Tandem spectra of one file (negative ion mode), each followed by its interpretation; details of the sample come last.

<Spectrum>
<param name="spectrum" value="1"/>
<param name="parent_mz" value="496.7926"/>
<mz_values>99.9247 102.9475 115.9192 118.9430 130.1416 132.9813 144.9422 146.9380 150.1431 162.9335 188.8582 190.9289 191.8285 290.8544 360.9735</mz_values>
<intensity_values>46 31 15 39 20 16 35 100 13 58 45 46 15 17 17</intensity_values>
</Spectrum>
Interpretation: Likely inorganic or metal-containing ion. tR 2411 s. Collision energy 30.

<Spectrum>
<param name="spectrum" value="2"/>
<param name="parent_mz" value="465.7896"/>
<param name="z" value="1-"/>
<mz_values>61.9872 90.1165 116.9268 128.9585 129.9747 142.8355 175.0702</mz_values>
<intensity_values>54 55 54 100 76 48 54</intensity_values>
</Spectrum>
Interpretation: Likely inorganic or metal-containing ion. The spectrum may be mixed. tR 2413 s. Collision energy 30.

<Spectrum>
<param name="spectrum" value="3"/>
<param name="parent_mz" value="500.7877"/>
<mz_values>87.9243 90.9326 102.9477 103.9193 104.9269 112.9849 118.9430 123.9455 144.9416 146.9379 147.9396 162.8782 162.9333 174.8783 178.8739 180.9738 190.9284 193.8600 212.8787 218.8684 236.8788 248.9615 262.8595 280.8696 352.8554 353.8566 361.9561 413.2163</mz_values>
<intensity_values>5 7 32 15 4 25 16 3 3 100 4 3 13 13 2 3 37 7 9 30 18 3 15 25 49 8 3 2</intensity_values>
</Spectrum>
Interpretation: Likely inorganic or metal-containing ion. tR 2421 s. Collision energy 30.

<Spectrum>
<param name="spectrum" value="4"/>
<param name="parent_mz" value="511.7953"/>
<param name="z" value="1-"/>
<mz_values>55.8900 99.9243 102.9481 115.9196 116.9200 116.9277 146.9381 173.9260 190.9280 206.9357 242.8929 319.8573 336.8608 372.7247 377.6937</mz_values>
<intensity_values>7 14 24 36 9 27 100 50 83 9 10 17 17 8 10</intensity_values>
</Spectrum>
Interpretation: Likely inorganic or metal-containing ion. tR 2430 s. Collision energy 30.

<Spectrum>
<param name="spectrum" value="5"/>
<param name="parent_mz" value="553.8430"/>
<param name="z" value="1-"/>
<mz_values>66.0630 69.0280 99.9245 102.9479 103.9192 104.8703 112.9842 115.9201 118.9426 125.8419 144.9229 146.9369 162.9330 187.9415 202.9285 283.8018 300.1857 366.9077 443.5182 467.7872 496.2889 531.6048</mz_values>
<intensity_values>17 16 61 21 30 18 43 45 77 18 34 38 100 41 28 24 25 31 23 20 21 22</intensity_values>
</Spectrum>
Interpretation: Likely inorganic or metal-containing ion. tR 2430 s. Collision energy 30.

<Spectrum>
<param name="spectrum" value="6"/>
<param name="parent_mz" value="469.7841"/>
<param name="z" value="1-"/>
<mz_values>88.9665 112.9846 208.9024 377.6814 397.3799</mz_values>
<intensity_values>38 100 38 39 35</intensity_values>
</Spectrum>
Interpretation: Likely inorganic or metal-containing ion. tR 2433 s. Collision energy 30.

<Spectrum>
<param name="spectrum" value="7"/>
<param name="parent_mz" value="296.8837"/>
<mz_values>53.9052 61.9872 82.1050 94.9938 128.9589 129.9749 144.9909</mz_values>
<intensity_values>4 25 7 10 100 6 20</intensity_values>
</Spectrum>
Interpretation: Likely inorganic or metal-containing ion. tR 2437 s. Collision energy 30.

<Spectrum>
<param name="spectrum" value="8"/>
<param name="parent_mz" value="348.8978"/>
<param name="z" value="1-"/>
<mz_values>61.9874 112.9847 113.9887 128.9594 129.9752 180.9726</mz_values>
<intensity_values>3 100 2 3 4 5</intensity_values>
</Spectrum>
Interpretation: Likely inorganic or metal-containing ion. tR 2444 s. Collision energy 30.

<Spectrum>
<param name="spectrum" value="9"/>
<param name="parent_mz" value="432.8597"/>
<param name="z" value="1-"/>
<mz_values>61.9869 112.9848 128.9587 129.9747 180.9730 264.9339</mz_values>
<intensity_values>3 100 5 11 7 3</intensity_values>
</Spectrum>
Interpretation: Likely inorganic or metal-containing ion. tR 2449 s. Collision energy 30.

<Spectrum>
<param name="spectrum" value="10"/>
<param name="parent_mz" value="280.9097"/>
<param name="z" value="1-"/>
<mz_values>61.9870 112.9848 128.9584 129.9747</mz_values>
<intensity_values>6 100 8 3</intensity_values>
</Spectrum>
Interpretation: Likely inorganic or metal-containing ion. tR 2451 s. Collision energy 30.

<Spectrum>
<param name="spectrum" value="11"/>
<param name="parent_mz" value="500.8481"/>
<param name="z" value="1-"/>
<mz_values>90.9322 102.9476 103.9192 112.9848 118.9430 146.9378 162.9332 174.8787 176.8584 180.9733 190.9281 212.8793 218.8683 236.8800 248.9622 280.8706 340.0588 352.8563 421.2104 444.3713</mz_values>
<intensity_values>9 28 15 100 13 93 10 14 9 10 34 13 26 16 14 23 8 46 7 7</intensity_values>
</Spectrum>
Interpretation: Likely inorganic or metal-containing ion. The spectrum may be mixed. tR 2454 s. Collision energy 30.

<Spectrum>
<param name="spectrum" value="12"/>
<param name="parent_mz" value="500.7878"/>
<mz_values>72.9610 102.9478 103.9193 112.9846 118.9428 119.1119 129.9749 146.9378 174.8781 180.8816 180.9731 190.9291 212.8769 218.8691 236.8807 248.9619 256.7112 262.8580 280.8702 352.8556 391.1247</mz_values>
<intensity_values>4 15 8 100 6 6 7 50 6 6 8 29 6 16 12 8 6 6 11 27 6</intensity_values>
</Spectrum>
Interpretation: Likely inorganic or metal-containing ion. tR 2455 s. Collision energy 30.

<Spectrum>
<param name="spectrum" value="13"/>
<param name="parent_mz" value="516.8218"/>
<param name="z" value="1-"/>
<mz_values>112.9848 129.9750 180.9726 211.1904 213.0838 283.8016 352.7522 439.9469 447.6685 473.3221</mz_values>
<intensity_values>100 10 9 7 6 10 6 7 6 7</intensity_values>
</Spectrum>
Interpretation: Likely inorganic or metal-containing ion. tR 2460 s. Collision energy 30.

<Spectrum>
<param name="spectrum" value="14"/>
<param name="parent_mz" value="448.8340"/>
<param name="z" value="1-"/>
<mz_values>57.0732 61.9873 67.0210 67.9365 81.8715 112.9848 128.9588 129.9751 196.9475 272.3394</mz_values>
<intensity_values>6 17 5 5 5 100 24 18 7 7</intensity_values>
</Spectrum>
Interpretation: Likely inorganic or metal-containing ion. tR 2460 s. Collision energy 30.

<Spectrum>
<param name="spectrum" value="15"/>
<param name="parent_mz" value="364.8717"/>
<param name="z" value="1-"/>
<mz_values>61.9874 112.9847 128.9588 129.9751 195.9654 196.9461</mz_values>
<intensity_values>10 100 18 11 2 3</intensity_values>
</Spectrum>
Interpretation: Likely inorganic or metal-containing ion. tR 2462 s. Collision energy 30.

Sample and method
Study organism: Reticulitermes speratus
Instrument: Q Exactive
Sample metadata: isolate: KF_MT548; tissue: King food; organism: Reticulitermes speratus
Repository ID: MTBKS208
